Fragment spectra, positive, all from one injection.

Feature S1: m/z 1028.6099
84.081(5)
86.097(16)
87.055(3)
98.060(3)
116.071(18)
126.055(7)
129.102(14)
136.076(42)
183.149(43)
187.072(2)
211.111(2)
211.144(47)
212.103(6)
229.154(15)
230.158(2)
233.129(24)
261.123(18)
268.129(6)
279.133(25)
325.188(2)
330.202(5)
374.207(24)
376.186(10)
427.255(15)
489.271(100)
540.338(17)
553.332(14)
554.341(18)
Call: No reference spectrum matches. No confident formula. By mass alone: 136.076 C8H10NO+, 126.055 C6H8NO2+, 116.071 C5H10NO2+, 86.097 C5H12N+, 84.081 C5H10N+. Often a marker: 136.076 (tyrosine immonium), 86.097 (leucine or isoleucine immonium); isomers are possible. Retention time: 2.3 min.

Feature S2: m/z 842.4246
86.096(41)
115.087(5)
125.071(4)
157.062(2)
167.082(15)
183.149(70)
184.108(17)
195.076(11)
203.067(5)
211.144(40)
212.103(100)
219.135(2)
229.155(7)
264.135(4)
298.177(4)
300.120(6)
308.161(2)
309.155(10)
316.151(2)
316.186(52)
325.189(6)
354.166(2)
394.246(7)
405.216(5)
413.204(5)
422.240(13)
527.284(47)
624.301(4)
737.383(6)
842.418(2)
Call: Tentative composition C36H60N9O14+. Confidence 0.84. Retention time: 2.3 min.

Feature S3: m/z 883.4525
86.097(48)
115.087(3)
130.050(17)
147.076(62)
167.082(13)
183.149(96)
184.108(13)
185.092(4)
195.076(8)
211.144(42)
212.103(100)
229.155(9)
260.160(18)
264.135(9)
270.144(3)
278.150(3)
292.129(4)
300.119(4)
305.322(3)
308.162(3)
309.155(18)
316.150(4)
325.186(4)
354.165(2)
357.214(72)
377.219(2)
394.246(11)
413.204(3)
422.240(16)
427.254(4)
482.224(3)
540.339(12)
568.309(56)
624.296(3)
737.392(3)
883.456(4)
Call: Tentative composition C38H63N10O14+. Confidence 0.60. Retention time: 2.3 min.

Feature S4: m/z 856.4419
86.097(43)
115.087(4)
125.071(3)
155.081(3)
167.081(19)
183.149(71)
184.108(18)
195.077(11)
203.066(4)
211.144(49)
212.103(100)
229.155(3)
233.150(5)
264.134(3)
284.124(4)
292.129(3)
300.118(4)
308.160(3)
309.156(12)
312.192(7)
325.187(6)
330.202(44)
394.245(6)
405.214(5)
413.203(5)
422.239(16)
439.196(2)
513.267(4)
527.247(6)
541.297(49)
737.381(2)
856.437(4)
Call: Tentative composition C37H62N9O14+. Confidence 0.81. Retention time: 2.4 min.

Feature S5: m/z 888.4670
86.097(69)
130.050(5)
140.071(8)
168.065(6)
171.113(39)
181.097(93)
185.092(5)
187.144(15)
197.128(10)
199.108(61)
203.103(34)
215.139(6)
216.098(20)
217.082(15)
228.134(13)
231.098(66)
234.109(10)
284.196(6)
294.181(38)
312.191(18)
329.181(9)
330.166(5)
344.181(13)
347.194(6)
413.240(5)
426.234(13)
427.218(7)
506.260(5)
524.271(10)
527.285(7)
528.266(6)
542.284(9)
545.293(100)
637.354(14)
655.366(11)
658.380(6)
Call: Main product ions: 181.097 C9H13N2O2+, 86.097 C5H12N+. Likely formula C38H65N9O15 ([M+H]+, ion C38H66N9O15+). Class: Polypeptides. Confidence 0.80. Retention time: 2.4 min.

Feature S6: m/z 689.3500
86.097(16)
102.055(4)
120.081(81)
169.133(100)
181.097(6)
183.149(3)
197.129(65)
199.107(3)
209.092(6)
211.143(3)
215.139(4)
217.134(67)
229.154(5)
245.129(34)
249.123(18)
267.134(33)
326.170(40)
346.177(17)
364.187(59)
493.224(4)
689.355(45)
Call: Peaks explained: 217.134 C13H17N2O+, 169.133 C9H17N2O+, 120.081 C8H10N+. Tentatively CC(C)C(NC(=O)C1CCCN1)C(=O)NC(CCC(=O)O)C(=O)N1CCCC1C(=O)NC(Cc1ccccc1)C(=O)NC(C(=O)O)C(C)O or a related isomer (C33H48N6O10, [M+H]+). Confidence 0.52. Retention time: 2.4 min.
Ranked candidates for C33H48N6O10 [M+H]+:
  33% CC(C)C(NC(=O)C1CCCN1)C(=O)NC(CCC(=O)O)C(=O)N1CCCC1C(=O)NC(Cc1ccccc1)C(=O)NC(C(=O)O)C(C)O
  67% something else

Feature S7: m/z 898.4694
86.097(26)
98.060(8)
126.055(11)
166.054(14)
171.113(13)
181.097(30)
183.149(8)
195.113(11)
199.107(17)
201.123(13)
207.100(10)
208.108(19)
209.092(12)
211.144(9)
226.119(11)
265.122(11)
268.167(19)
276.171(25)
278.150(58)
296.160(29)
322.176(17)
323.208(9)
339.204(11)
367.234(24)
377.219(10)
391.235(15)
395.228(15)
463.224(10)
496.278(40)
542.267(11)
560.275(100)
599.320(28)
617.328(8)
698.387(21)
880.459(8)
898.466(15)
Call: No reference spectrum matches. No confident formula. By mass alone: 171.113 C8H15N2O2+, 126.055 C6H8NO2+, 98.060 C5H8NO+, 86.097 C5H12N+. Often a marker: 86.097 (leucine or isoleucine immonium); isomers are possible. Retention time: 2.4 min.

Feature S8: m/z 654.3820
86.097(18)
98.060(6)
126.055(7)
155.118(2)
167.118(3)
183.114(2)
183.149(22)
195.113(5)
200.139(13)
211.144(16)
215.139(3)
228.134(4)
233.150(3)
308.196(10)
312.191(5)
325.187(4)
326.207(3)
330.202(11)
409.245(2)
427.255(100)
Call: Peaks explained: 427.255 C20H35N4O6+, 183.149 C10H19N2O+, 86.097 C5H12N+. Tentatively CCC(C)C(NC(=O)C(N)CC(N)=O)C(=O)N1CCCC1C(=O)N1CCCC1C(=O)NC(CC(C)C)C(=O)NC(C(=O)O)C(C)O or a related isomer (C30H51N7O9, [M+H]+). Class: Polypeptides. Confidence 0.51. Retention time: 2.4 min.
Ranked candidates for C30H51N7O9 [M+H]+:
  51% CCC(C)C(NC(=O)C(N)CC(N)=O)C(=O)N1CCCC1C(=O)N1CCCC1C(=O)NC(CC(C)C)C(=O)NC(C(=O)O)C(C)O
  6% CC(C)CC(NC(=O)C1CCCN1C(=O)C1CCCN1C(=O)C(CC(C)C)NC(=O)C(N)CC(N)=O)C(=O)NC(C(=O)O)C(C)O
  3% CCC(C)C(NC(=O)C1CCCN1C(=O)C1CCCN1C(=O)C(NC(=O)C(N)CC(N)=O)C(C)CC)C(=O)NC(C(=O)O)C(C)O (in silico)
  40% something else

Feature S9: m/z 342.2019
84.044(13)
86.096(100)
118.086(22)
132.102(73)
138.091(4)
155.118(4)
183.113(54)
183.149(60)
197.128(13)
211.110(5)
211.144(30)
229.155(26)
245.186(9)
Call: Likely formula C16H27N3O5 ([M+H]+, ion C16H28N3O5+). Confidence 0.86. Retention time: 2.4 min.

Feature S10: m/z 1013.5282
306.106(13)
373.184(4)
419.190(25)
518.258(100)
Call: Tentative composition C46H74N10NaO14+. Confidence 0.53. Retention time: 2.4 min.

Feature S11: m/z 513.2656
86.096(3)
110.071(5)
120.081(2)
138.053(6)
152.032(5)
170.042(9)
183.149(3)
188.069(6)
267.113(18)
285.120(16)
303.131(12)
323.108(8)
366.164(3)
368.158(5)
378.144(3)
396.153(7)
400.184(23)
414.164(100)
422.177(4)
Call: Likely formula C25H38N4O6 ([M+Na]+, ion C25H38N4NaO6+). This scan alone may not settle the call. Confidence 0.89. Retention time: 2.4 min.
Ranked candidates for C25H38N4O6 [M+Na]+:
  16% tyrosyl-l-valyl-l-prolyl-l-leucine, CC(C)CC(NC(=O)C1CCCN1C(=O)C(NC(=O)C(N)Cc1ccc(O)cc1)C(C)C)C(=O)O
  84% something else

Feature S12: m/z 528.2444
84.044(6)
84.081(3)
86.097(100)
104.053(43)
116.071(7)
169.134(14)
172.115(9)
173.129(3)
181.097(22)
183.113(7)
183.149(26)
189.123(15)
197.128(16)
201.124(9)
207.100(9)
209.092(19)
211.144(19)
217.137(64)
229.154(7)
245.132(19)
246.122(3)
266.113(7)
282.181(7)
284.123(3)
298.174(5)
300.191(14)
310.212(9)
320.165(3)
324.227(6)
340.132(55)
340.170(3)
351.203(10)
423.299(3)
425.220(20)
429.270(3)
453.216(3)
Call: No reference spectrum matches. No confident formula. By mass alone: 169.134 C9H17N2O+, 116.071 C5H10NO2+, 86.097 C5H12N+, 84.044 C4H6NO+. Often a marker: 86.097 (leucine or isoleucine immonium); isomers are possible. Retention time: 2.4 min.

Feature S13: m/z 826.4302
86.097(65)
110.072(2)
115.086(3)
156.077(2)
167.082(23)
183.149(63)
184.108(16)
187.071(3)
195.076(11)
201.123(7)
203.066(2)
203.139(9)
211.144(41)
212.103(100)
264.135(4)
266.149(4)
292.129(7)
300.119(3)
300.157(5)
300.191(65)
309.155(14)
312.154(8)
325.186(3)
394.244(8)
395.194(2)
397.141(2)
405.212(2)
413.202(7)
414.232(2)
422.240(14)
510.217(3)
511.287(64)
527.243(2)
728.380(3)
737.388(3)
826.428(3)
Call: Likely formula C36H59N9O13 ([M+H]+, ion C36H60N9O13+). Confidence 0.86. Retention time: 2.4 min.

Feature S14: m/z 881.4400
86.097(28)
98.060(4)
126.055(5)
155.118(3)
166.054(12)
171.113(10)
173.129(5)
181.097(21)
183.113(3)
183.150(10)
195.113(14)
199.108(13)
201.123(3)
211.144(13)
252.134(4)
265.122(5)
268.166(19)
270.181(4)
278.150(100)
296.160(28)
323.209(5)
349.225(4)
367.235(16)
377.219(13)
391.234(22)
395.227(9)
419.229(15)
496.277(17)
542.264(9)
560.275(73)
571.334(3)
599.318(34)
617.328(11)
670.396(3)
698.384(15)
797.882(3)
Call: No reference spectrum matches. No confident formula. By mass alone: 171.113 C8H15N2O2+, 126.055 C6H8NO2+, 86.097 C5H12N+. Often a marker: 86.097 (leucine or isoleucine immonium); isomers are possible. Retention time: 2.4 min.

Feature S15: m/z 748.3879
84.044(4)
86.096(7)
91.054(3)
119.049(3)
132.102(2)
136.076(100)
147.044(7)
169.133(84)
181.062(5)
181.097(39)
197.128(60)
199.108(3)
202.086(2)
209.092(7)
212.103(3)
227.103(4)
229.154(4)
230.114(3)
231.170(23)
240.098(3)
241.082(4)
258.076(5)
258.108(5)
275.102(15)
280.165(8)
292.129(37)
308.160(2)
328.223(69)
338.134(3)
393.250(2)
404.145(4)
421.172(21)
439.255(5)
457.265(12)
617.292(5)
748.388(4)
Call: Tentatively CC(C)CC(NC(=O)C(NC(=O)C1CCCN1C(=O)C(CCC(=O)O)NC(=O)C(CCC(N)=O)NC(=O)C(N)Cc1ccc(O)cc1)C(C)C)C(=O)O or a related isomer (C35H53N7O11, [M+H]+). Class: Carboxylic acids and derivatives. Confidence 0.52. Retention time: 2.4 min.
Ranked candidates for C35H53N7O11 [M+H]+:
  37% CC(C)CC(NC(=O)C(NC(=O)C1CCCN1C(=O)C(CCC(=O)O)NC(=O)C(CCC(N)=O)NC(=O)C(N)Cc1ccc(O)cc1)C(C)C)C(=O)O
  63% something else

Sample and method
Species: Pseudomonas chlororaphis
Acquired on: Q Exactive
Genotype: wild type
Time: 96 h
Medium: LB agar
Study: Pseud Bac timecourse 2
MassIVE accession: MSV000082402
